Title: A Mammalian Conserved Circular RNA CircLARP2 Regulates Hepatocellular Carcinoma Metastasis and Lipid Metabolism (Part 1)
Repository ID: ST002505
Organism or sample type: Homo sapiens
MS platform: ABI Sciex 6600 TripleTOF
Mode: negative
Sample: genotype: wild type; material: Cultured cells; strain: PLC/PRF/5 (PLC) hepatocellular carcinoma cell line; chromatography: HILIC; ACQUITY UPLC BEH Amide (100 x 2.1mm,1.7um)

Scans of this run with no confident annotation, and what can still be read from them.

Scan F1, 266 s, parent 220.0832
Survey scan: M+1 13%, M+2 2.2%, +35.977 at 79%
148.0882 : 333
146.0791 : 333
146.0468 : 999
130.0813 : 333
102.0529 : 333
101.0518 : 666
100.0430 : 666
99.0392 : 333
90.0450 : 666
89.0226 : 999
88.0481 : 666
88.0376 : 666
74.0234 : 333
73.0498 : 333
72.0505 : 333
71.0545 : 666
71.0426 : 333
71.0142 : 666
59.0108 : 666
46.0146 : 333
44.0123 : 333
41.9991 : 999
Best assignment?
The ion is C8H14NO6-. A better scan would help confirm this. Much of the strong signal is not assigned to this ion.

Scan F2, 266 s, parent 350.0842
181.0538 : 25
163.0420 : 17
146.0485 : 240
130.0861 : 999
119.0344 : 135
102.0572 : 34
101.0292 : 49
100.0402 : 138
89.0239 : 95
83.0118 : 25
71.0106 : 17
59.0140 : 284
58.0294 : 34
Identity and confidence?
By mass alone: 100.0402 C4H6NO2-, 89.0239 C3H5O3-, 59.0140 C2H3O2-.

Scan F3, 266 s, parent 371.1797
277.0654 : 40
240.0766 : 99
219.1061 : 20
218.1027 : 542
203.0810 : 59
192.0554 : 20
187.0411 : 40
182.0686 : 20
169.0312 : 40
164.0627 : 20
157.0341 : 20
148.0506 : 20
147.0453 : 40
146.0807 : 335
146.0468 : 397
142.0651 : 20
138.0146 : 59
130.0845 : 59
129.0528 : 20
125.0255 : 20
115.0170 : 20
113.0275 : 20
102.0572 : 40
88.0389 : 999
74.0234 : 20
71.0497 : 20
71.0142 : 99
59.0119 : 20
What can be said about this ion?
By mass alone: 146.0807 C6H12NO3-, 71.0142 C3H3O2-.

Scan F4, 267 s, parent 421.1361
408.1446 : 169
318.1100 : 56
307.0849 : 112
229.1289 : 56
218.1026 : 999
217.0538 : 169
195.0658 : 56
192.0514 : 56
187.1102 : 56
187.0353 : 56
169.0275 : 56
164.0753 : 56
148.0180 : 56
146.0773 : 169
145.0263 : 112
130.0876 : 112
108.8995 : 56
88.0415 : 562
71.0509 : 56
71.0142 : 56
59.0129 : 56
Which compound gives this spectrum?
By mass alone: 88.0415 C3H6NO2-, 71.0509 C4H7O-, 71.0142 C3H3O2-, 59.0129 C2H3O2-.

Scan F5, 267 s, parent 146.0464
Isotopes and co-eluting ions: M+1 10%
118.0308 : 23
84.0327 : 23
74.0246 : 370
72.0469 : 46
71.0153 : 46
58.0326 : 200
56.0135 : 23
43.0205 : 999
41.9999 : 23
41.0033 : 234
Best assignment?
The ion is C5H8NO4-. May be an in-source fragment. Much of the strong signal is not assigned to this ion.

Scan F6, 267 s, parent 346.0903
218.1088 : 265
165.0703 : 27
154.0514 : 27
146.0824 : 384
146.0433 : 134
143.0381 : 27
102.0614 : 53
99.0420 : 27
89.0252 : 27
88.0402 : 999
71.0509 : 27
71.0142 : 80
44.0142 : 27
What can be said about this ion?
Tentative composition C11H21ClNO9-. Another ion of the same compound would help confirm this. (p = 0.60).
Annotated peaks: m/z 146.0824 C6H12NO3-; m/z 88.0402 C3H6NO2-; m/z 71.0142 C3H3O2-

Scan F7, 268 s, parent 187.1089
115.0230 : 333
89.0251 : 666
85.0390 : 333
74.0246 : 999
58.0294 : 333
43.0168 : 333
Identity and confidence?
Ion C8H15N2O3-, likely [M-H]- of C8H16N2O3; structure open. (p = 0.89).
Annotated peaks: m/z 89.0251 C3H5O3- loss of C5H10N2; m/z 74.0246 C2H4NO2-; m/z 58.0294 C2H4NO-

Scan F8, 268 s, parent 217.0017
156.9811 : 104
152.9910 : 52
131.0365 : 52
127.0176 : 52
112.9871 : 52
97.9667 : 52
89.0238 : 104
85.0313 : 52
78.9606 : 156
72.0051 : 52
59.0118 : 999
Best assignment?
By mass alone: 89.0238 C3H5O3-. The spectrum may be mixed.
